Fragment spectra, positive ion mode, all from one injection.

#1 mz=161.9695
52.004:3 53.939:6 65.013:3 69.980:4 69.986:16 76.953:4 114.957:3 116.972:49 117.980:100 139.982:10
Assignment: Reads as inorganic or metal-containing ion. (p = 0.80).

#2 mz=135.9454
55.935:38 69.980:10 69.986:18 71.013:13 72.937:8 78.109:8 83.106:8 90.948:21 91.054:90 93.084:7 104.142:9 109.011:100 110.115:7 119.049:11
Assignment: Unassigned.

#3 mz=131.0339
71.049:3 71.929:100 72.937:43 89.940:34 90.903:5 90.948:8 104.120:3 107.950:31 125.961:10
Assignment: Ion formula probably C5H7O4+. Some main peaks are unassigned, so the spectrum may be mixed.

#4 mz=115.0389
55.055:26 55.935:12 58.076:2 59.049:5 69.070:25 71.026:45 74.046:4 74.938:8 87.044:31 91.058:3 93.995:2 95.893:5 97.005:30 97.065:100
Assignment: Ion formula probably C5H7O3+. Some main peaks are unassigned, so the spectrum may be mixed.

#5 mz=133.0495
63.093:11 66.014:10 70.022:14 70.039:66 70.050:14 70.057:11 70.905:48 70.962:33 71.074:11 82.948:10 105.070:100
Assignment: Ion formula probably C5H9O4+. Some main peaks are unassigned, so the spectrum may be mixed.

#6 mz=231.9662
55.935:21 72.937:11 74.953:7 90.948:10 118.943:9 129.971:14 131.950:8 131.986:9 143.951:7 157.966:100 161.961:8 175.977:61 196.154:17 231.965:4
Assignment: Reads as inorganic or metal-containing ion. (p = 0.80).

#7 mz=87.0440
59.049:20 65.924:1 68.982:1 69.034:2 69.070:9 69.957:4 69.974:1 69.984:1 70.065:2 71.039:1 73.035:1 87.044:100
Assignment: Neutral losses: H2O to 69.034, CO to 59.049. Small ions: 69.034 C4H5O+, 59.049 C3H7O+.

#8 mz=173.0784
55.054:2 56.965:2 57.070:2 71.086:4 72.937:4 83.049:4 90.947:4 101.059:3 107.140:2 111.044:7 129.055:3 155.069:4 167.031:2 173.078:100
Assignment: Neutral losses: H2O to 155.069. Small ions: 71.086 C5H11+, 57.070 C4H9+.

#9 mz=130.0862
70.012:3 70.023:2 84.044:100[C4H6NO+ loss of C2H6O] 84.081:71[C5H10N+ loss of CH2O2] 85.028:5[C4H5O2+ loss of C2H7N] 102.055:2 130.086:12[C6H12NO2+ (precursor)]
Assignment: [M+H]+ of C6H11NO2; best candidate, uncertain: Pipecolic acid, O=C(O)C1CCCCN1. (p = 0.70).
Structure candidates for C6H11NO2 [M+H]+, most likely first: Pipecolic acid, O=C(O)C1CCCCN1: 0.70 | other: 0.30

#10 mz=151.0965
67.948:9 81.070:9 89.060:100[C4H9O2+ (*CCOCCO)] 94.039:19 110.035:37 116.966:22
Assignment: Likely Triethylene glycol, OCCOCCOCCO (C6H14O4, [M+H]+). (p = 0.77).
Structure candidates for C6H14O4 [M+H]+, most likely first: Triethylene glycol, OCCOCCOCCO: 0.77 | other: 0.23

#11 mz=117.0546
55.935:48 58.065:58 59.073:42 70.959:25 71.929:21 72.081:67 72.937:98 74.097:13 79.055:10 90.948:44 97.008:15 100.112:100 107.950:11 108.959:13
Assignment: Ion formula probably C5H9O3+. Some main peaks are unassigned, so the spectrum may be mixed.

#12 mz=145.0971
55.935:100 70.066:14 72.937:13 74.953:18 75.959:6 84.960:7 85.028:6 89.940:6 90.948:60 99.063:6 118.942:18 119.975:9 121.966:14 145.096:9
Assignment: Ion formula probably C6H13N2O2+. Some main peaks are unassigned, so the spectrum may be mixed.

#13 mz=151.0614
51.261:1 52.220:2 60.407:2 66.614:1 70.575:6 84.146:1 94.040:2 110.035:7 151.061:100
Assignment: Composition C6H7N4O+; not identified further.

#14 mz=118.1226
55.935:25 58.065:38[C3H8N+ loss of C3H8O] 59.073:26 71.929:11 72.081:45[C4H10N+ loss of C2H6O] 72.937:40 74.096:18[C4H12N+ loss of C2H4O] 82.985:3 89.940:5 90.947:8 91.054:98 100.112:84[C6H14N+ loss of H2O] 110.074:3 118.122:100[C6H16NO+ (precursor)]
Assignment: Composition C6H16NO+; not identified further. (p = 1.00).

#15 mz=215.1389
55.935:2 72.081:100[C4H10N+ loss of C6H9NO3] 91.054:4 119.049:3 136.076:16[C8H10NO+ loss of C2H9NO2] 215.140:9[C10H19N2O3+ (precursor)]
Assignment: Ion C10H19N2O3+, likely [M+H]+ of C10H18N2O3; structure open. (p = 0.76).
